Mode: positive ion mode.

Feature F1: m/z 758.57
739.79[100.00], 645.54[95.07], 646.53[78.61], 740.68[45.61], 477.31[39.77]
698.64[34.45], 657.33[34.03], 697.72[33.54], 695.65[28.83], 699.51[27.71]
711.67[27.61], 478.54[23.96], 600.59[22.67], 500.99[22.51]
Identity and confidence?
Ion formula probably C42H81NO8P+. The call may need more than this one scan. It comes off at 3177 s. CE 35.

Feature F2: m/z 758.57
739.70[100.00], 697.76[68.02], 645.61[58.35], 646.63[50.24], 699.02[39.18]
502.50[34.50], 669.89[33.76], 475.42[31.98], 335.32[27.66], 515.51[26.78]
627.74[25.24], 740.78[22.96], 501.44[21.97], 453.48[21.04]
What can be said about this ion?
Ion formula probably C42H81NO8P+. The call may need more than this one scan. It comes off at 3191 s. CE 35.

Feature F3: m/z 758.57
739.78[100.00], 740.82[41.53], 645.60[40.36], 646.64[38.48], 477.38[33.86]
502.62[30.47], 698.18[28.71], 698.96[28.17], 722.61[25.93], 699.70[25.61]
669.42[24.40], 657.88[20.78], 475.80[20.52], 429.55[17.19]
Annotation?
Ion formula probably C42H81NO8P+. The call may need more than this one scan. It comes off at 3203 s. CE 35.

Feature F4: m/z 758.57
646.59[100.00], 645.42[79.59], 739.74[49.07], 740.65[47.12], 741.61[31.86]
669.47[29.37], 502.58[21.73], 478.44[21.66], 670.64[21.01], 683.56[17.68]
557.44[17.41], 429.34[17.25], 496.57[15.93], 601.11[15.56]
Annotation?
Ion formula probably C42H81NO8P+. The call may need more than this one scan. It comes off at 3155 s. CE 35.

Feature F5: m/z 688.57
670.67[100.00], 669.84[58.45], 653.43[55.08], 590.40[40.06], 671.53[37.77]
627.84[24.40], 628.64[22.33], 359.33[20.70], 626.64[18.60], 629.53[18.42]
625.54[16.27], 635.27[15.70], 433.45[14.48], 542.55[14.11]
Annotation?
Ion formula probably C39H78NO8+. The call may need more than this one scan. It comes off at 3282 s. CE 35.

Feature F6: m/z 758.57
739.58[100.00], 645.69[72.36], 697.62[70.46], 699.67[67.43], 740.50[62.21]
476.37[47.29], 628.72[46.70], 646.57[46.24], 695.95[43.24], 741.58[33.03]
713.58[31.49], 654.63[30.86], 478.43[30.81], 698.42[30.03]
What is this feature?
Ion formula probably C42H81NO8P+. The call may need more than this one scan. It comes off at 3196 s. CE 35.

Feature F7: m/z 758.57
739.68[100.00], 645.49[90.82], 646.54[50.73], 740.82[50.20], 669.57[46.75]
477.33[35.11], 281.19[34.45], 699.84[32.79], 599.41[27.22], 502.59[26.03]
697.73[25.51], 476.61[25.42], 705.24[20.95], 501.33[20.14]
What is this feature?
Ion formula probably C42H81NO8P+. The call may need more than this one scan. It comes off at 3189 s. CE 35.

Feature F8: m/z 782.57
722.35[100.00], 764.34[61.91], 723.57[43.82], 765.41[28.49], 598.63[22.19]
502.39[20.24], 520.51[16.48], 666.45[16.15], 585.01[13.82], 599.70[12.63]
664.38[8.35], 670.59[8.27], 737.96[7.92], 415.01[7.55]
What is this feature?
Ion formula probably C44H81NO8P+. The call may need more than this one scan. It comes off at 3147 s. CE 35.

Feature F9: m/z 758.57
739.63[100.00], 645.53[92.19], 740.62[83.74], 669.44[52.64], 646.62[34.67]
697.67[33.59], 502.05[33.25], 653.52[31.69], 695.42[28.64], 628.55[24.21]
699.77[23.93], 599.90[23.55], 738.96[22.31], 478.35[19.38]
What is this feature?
Ion formula probably C42H81NO8P+. The call may need more than this one scan. It comes off at 3163 s. CE 35.

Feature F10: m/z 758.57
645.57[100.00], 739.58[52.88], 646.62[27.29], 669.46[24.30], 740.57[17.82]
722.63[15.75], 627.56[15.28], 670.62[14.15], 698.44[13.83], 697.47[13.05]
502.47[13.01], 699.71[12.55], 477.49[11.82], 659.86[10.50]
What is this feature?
Ion formula probably C42H81NO8P+. The call may need more than this one scan. It comes off at 3151 s. CE 35.

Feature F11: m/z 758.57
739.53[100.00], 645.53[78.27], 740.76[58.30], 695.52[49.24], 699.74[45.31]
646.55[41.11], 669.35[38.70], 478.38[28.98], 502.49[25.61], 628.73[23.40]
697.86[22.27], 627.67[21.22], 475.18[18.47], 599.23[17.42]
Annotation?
Ion formula probably C42H81NO8P+. The call may need more than this one scan. It comes off at 3166 s. CE 35.

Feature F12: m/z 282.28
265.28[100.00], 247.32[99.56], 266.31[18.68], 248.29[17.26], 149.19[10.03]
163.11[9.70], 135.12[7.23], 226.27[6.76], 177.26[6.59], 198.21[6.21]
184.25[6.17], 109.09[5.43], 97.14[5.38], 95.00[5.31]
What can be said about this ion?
Ion formula probably C18H36NO+. The call may need more than this one scan. It comes off at 3314 s. CE 35.

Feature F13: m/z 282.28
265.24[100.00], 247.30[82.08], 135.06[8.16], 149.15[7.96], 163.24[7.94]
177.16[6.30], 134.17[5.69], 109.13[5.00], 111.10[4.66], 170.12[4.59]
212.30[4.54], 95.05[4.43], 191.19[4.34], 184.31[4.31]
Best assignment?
Ion formula probably C18H36NO+. The call may need more than this one scan. It comes off at 3306 s. CE 35.

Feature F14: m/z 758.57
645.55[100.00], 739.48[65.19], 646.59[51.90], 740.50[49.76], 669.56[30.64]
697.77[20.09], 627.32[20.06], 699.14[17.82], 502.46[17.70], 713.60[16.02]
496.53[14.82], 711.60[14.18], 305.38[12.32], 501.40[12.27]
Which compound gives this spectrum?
Ion formula probably C42H81NO8P+. The call may need more than this one scan. It comes off at 3149 s. CE 35.

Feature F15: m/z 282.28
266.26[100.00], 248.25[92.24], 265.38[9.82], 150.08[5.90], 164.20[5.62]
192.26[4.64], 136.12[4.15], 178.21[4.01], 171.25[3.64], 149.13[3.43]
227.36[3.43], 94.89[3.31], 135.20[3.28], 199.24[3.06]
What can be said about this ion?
Ion formula probably C18H36NO+. The call may need more than this one scan. It comes off at 3313 s. CE 35.

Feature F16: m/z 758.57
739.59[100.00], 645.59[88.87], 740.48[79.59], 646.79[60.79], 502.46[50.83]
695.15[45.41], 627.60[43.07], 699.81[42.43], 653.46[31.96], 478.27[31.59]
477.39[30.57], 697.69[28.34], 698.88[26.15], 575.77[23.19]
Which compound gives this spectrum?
Ion formula probably C42H81NO8P+. The call may need more than this one scan. It comes off at 3170 s. CE 35.

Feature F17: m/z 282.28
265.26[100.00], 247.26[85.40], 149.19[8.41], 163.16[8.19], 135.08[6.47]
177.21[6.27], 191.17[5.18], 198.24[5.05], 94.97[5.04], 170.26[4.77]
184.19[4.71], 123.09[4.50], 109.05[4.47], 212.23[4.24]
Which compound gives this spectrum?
Ion formula probably C18H36NO+. The call may need more than this one scan. It comes off at 3308 s. CE 35.

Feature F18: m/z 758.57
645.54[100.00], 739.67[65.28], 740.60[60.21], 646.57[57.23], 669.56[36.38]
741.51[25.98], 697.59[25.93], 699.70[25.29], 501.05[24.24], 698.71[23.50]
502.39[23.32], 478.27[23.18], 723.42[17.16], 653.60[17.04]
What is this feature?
Ion formula probably C42H81NO8P+. The call may need more than this one scan. It comes off at 3153 s. CE 35.

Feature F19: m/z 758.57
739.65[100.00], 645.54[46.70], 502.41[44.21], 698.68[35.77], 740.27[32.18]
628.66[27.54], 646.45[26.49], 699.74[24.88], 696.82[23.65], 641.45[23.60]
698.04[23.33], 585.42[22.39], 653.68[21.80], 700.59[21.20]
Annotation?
Ion formula probably C42H81NO8P+. The call may need more than this one scan. It comes off at 3208 s. CE 35.

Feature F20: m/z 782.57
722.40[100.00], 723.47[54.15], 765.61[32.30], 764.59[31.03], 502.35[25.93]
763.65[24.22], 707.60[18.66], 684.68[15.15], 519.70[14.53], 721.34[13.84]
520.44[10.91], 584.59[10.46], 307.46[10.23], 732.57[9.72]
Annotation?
Ion formula probably C44H81NO8P+. The call may need more than this one scan. It comes off at 3150 s. CE 35.

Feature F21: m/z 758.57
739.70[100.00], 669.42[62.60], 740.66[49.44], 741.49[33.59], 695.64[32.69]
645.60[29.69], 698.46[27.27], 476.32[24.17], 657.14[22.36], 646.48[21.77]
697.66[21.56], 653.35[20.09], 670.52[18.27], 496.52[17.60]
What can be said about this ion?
Ion formula probably C42H81NO8P+. The call may need more than this one scan. It comes off at 3179 s. CE 35.

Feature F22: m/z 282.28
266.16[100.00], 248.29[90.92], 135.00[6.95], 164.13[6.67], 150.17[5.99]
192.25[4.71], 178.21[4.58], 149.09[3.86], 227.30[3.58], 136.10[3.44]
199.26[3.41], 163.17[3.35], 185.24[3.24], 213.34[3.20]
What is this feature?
Ion formula probably C18H36NO+. The call may need more than this one scan. It comes off at 3315 s. CE 35.

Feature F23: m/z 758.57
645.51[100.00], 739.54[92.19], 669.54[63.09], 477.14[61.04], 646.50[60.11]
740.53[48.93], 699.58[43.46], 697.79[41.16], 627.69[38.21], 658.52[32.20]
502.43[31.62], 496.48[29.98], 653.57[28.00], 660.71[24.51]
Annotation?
Ion formula probably C42H81NO8P+. The call may need more than this one scan. It comes off at 3160 s. CE 35.

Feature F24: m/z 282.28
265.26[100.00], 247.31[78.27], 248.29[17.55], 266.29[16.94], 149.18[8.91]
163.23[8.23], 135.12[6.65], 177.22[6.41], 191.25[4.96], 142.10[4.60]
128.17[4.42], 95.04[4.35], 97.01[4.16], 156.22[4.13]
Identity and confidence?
Ion formula probably C18H36NO+. The call may need more than this one scan. It comes off at 3310 s. CE 35.

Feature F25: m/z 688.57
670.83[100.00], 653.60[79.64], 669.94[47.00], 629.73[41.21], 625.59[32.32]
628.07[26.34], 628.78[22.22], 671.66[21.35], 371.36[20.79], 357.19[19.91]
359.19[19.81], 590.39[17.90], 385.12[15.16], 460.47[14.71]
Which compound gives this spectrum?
Ion formula probably C39H78NO8+. The call may need more than this one scan. It comes off at 3200 s. CE 35.

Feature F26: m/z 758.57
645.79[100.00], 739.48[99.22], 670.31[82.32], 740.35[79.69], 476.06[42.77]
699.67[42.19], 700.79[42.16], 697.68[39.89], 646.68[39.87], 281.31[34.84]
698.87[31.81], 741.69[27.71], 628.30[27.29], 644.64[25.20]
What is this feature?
Ion formula probably C42H81NO8P+. The call may need more than this one scan. It comes off at 3186 s. CE 35.

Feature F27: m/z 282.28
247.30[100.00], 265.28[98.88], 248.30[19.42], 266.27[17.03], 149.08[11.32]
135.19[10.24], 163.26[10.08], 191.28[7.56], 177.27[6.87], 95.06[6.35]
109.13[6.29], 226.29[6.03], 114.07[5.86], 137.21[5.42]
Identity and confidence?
Ion formula probably C18H36NO+. The call may need more than this one scan. It comes off at 3312 s. CE 35.

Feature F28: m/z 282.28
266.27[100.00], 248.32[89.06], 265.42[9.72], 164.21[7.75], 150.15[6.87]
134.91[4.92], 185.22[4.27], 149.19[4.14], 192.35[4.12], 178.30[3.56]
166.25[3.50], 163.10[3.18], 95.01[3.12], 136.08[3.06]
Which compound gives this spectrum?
Ion formula probably C18H36NO+. The call may need more than this one scan. It comes off at 3317 s. CE 35.

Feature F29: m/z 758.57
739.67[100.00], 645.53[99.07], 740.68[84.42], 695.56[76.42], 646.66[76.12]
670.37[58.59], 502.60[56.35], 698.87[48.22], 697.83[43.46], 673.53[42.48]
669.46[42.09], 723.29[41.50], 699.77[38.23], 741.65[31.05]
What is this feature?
Ion formula probably C42H81NO8P+. The call may need more than this one scan. It comes off at 3206 s. CE 35.

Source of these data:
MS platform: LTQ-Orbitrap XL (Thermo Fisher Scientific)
Sample metadata: blank or medium control
Data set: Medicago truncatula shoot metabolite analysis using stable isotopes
